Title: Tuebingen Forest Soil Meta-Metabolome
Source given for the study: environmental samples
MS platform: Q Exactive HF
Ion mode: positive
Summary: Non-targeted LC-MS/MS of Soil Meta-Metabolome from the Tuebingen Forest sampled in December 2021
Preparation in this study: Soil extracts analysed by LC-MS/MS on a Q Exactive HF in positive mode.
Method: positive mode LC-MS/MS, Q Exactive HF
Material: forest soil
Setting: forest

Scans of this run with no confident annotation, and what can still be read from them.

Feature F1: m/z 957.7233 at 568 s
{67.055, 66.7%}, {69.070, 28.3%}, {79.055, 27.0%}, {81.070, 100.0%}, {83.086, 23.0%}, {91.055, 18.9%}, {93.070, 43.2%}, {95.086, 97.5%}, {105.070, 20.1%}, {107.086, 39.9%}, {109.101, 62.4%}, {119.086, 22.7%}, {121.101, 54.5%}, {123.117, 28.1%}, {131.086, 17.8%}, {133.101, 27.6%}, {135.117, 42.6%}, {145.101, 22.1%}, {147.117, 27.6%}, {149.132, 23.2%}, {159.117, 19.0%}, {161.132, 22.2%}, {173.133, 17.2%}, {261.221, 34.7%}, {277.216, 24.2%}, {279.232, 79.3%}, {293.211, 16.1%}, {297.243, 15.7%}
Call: Small ions: 173.133 C13H17+, 161.132 C12H17+, 149.132 C11H17+, 119.086 C9H11+, 109.101 C8H13+, 107.086 C8H11+, 105.070 C8H9+, 95.086 C7H11+, 93.070 C7H9+, 91.055 C7H7+, 83.086 C6H11+, 81.070 C6H9+, 79.055 C6H7+. Commonly read as 91.055 (benzyl or tropylium), though other structures fit. Formula: undetermined. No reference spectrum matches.

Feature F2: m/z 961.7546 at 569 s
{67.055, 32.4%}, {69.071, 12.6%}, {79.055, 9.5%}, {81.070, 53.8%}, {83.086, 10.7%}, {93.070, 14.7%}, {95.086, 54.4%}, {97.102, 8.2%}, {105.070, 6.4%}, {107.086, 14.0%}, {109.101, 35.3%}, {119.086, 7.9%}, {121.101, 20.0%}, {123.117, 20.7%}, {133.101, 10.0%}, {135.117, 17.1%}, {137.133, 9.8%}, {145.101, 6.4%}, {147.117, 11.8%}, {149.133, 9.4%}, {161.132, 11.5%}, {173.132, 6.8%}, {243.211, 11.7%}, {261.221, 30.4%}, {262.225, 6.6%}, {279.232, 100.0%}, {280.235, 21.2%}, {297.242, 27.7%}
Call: Small ions: 173.132 C13H17+, 161.132 C12H17+, 149.133 C11H17+, 137.133 C10H17+, 119.086 C9H11+, 109.101 C8H13+, 107.086 C8H11+, 105.070 C8H9+, 97.102 C7H13+, 95.086 C7H11+, 93.070 C7H9+, 83.086 C6H11+. Formula: undetermined. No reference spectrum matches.

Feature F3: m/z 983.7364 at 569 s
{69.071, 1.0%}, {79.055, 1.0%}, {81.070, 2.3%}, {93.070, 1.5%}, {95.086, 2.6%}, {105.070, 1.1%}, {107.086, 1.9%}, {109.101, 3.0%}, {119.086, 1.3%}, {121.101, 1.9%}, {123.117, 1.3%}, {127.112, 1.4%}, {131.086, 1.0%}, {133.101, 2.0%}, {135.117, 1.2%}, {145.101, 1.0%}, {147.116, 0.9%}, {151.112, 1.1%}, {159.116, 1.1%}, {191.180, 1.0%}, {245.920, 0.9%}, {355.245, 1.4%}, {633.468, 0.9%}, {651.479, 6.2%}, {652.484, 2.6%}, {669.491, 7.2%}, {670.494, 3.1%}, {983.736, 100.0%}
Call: Small ions: 151.112 C10H15O+, 127.112 C8H15O+, 119.086 C9H11+, 109.101 C8H13+, 107.086 C8H11+, 105.070 C8H9+, 95.086 C7H11+, 93.070 C7H9+, 81.070 C6H9+, 79.055 C6H7+. Formula: undetermined. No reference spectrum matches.

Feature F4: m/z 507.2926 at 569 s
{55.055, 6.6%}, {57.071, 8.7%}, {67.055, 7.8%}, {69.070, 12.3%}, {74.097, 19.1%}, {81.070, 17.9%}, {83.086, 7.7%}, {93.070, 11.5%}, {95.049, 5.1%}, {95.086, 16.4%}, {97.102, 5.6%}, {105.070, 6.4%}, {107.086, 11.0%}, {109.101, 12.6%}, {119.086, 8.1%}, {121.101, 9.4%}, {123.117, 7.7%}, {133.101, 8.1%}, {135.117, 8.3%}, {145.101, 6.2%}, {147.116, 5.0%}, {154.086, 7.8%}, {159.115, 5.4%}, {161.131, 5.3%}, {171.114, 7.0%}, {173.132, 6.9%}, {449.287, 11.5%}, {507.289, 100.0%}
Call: Small ions: 154.086 C8H12NO2+, 119.086 C9H11+, 109.101 C8H13+, 107.086 C8H11+, 105.070 C8H9+, 97.102 C7H13+, 95.086 C7H11+, 93.070 C7H9+, 81.070 C6H9+. Formula: undetermined. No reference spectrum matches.

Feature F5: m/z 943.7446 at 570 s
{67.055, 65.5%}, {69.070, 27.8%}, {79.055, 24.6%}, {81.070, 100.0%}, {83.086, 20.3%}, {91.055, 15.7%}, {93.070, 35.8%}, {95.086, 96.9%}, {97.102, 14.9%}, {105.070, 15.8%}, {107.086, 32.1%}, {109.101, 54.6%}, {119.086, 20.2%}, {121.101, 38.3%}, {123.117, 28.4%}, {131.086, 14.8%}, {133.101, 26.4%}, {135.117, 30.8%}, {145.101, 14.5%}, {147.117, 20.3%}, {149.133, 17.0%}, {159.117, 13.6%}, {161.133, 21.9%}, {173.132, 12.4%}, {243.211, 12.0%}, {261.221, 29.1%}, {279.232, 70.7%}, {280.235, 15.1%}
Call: Small ions: 173.132 C13H17+, 161.133 C12H17+, 149.133 C11H17+, 119.086 C9H11+, 109.101 C8H13+, 107.086 C8H11+, 105.070 C8H9+, 97.102 C7H13+, 95.086 C7H11+, 93.070 C7H9+, 91.055 C7H7+. Commonly read as 91.055 (benzyl or tropylium), though other structures fit. Formula: undetermined. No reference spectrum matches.

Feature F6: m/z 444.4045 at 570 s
{55.055, 12.0%} C4H7+, {57.071, 9.8%} C4H9+, {58.066, 4.9%} C3H8N+, {67.055, 7.7%} C5H7+, {69.071, 21.4%} C5H9+, {70.066, 9.4%} C4H8N+, {71.086, 6.3%} C5H11+, {74.097, 10.8%} C4H12N+, {76.040, 11.5%} C2H6NO2+, {81.070, 15.8%} C6H9+, {83.086, 14.9%} C6H11+, {88.076, 17.8%} C4H10NO+, {95.086, 16.1%} C7H11+, {97.102, 9.6%} C7H13+, {102.092, 7.9%} C5H12NO+, {107.086, 6.9%} C8H11+, {109.101, 10.7%} C8H13+, {121.101, 8.2%}, {132.102, 7.9%} C6H14NO2+, {135.117, 5.9%}, {146.117, 5.5%} C7H16NO2+, {294.315, 45.3%} C20H40N+, {295.318, 10.5%}, {338.341, 35.7%} C22H44NO+, {339.346, 8.8%}, {382.368, 25.3%} C24H48NO2+ loss of C2H6O2, {383.371, 7.3%}, {444.404, 100.0%} precursor
Call: Ion formula probably C26H54NO4+.

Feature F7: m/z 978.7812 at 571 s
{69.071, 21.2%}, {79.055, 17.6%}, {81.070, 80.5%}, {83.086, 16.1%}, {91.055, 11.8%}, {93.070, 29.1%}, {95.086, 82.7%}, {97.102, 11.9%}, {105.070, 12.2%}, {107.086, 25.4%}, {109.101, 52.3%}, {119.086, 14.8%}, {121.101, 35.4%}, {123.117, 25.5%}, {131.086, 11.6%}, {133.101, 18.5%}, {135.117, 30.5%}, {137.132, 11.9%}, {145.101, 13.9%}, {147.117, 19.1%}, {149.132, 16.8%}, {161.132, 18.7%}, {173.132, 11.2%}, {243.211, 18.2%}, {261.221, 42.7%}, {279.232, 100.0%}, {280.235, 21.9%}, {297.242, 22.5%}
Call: Small ions: 173.132 C13H17+, 161.132 C12H17+, 149.132 C11H17+, 137.132 C10H17+, 119.086 C9H11+, 109.101 C8H13+, 107.086 C8H11+, 105.070 C8H9+, 97.102 C7H13+, 95.086 C7H11+, 93.070 C7H9+, 91.055 C7H7+, 83.086 C6H11+, 81.070 C6H9+. Formula: undetermined. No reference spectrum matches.

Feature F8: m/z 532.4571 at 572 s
{55.055, 17.5%} C4H7+, {57.071, 16.3%} C4H9+, {67.055, 11.7%} C5H7+, {69.070, 25.6%} C5H9+, {70.066, 18.4%} C4H8N+, {74.097, 59.4%} C4H12N+, {81.070, 22.4%} C6H9+, {83.086, 18.2%} C6H11+, {88.076, 28.4%} C4H10NO+, {93.070, 14.9%} C7H9+, {95.086, 24.9%} C7H11+, {97.102, 9.9%} C7H13+, {105.070, 9.8%} C8H9+, {107.086, 18.4%} C8H11+, {109.101, 16.3%} C8H13+, {119.086, 12.6%} C9H11+, {121.101, 15.2%}, {133.100, 10.7%}, {135.117, 10.6%}, {145.101, 9.4%}, {147.117, 9.1%}, {294.315, 30.3%} C20H40N+, {338.341, 50.8%} C22H44NO+, {339.345, 15.8%}, {382.368, 36.3%} C24H48NO2+, {383.370, 11.6%}, {470.417, 10.5%}, {532.458, 100.0%} precursor
Call: Ion formula probably C30H62NO6+. A better scan would help confirm this.
